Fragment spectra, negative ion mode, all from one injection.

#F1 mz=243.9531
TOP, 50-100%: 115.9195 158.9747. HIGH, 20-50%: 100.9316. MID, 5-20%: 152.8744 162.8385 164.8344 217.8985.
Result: Likely inorganic or metal-containing ion. It comes off at 1090 s. CE 25.

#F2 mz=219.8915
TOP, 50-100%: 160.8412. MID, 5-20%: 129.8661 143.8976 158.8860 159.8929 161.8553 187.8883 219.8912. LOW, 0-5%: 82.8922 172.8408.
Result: Likely inorganic or metal-containing ion. The spectrum may be mixed. It comes off at 1094 s. CE 25.

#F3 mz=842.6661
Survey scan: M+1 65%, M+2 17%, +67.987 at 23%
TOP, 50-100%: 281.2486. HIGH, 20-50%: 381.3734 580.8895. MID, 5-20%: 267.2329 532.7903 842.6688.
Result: Composition C48H93NO8P-; not identified further. Class: Glycerophospholipids. A better scan would help confirm this. It comes off at 872 s. CE 25.
Peak formulas, by exact mass: m/z 267.2329 C17H31O2-; m/z 281.2486 C18H33O2-; m/z 381.3734 C25H49O2-; m/z 842.6688 precursor

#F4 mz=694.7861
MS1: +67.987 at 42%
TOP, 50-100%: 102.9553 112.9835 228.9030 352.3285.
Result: Likely inorganic or metal-containing ion. It comes off at 1227 s. CE 25.

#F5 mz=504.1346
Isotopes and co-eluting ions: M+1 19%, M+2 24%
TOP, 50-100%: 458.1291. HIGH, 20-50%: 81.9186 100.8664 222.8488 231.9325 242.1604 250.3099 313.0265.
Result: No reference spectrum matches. Candidate ion formulas, none certain: C24H28NO7P2- (46% of fragment height). Mass differences fit CH2O2 to 458.1291. It comes off at 1146 s. CE 25.

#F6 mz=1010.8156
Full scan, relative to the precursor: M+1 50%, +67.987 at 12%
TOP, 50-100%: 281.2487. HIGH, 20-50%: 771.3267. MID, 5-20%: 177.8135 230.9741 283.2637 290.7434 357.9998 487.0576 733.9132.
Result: Tentative composition C59H113NO9P-. A better scan would help confirm this. It comes off at 936 s. CE 25.

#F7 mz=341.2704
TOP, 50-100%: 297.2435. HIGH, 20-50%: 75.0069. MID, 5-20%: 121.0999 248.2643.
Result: Tentative composition C20H37O4-. The spectrum may be mixed. It comes off at 1258 s. CE 25.
Peak formulas, by exact mass: m/z 297.2435 C18H33O3- loss of C2H4O

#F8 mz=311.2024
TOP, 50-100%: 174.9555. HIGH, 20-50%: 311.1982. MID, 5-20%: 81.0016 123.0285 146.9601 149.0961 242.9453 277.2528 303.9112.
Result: Tentative composition C21H27O2-. Much of the strong signal is not assigned to this ion. The spectrum may be mixed. It comes off at 1302 s. CE 25.

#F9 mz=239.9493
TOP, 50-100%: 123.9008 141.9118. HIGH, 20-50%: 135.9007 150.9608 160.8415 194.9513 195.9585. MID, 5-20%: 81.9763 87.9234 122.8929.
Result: Likely inorganic or metal-containing ion. It comes off at 1128 s. CE 25.

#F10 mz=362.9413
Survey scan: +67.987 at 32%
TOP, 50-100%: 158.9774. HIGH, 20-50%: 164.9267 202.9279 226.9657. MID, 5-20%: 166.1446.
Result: Likely inorganic or metal-containing ion. It comes off at 1440 s. CE 25.

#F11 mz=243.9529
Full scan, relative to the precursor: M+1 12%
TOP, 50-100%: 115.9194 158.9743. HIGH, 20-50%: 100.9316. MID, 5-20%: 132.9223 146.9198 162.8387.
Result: Likely inorganic or metal-containing ion. It comes off at 1219 s. CE 25.

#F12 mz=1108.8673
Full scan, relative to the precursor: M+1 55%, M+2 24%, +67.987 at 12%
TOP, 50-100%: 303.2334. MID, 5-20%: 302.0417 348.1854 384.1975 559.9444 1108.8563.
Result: Tentatively the lipid PC 60:8 (C68H120NO8P, [M-H]-). It comes off at 992 s. CE 25.
Peak formulas, by exact mass: m/z 303.2334 C20H31O2-; m/z 384.1975 C26H26NO2-; m/z 1108.8563 precursor

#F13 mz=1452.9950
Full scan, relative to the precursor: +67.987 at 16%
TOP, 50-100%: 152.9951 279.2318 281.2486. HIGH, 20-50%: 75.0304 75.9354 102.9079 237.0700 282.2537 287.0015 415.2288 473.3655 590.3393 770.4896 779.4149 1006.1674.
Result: Tentative composition C81H145O17P2-. What was isolated is the M+1 isotope of that ion. It comes off at 951 s. CE 25.

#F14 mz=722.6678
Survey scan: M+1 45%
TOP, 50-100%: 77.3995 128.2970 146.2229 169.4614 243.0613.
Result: Tentative composition C45H88NO5-. A better scan would help confirm this. Much of the strong signal is not assigned to this ion. It comes off at 900 s. CE 25.

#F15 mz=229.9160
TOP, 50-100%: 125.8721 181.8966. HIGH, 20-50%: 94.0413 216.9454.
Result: Likely inorganic or metal-containing ion. The spectrum may be mixed. It comes off at 1257 s. CE 25.

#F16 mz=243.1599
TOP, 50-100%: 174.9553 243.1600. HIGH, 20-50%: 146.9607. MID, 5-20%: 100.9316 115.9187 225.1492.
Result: Tentative composition C13H23O4-. Much of the strong signal is not assigned to this ion. The spectrum may be mixed. It comes off at 983 s. CE 25.

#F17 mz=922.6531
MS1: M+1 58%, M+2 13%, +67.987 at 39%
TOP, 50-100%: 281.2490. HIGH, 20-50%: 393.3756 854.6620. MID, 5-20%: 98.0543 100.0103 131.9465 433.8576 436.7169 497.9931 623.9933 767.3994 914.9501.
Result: Tentative composition C50H94NNaO10P-. This ion alone may not settle the call. It comes off at 837 s. CE 25.
Peak formulas, by exact mass: m/z 281.2490 C18H33O2-

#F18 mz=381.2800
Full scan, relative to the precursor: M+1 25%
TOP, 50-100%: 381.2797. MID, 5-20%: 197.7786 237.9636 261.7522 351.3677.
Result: Tentative composition C26H37O2-. It comes off at 978 s. CE 25.

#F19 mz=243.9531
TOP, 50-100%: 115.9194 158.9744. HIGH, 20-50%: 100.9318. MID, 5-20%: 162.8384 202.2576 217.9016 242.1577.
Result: Likely inorganic or metal-containing ion. It comes off at 1133 s. CE 25.

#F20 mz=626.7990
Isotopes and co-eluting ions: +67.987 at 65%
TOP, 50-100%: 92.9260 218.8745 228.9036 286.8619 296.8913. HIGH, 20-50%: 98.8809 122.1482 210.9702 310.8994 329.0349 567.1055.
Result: Likely inorganic or metal-containing ion. It comes off at 1219 s. CE 25.

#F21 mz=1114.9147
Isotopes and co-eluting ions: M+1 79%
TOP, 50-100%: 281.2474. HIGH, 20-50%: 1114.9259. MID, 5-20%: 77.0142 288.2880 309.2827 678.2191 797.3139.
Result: Tentative composition C68H125NO8P-. It comes off at 1026 s. CE 25.

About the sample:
Sample origin: Homo sapiens
MS platform: Thermo Q Exactive Orbitrap
Method: negative ion mode
Strain: RCC4
Material: renal cancer cells
Extract: methanol-chloroform lipid extraction
Medium: DMEM with 10% fetal bovine serum
Genotype: STBD1 knockdown (shSTBD1)
Project: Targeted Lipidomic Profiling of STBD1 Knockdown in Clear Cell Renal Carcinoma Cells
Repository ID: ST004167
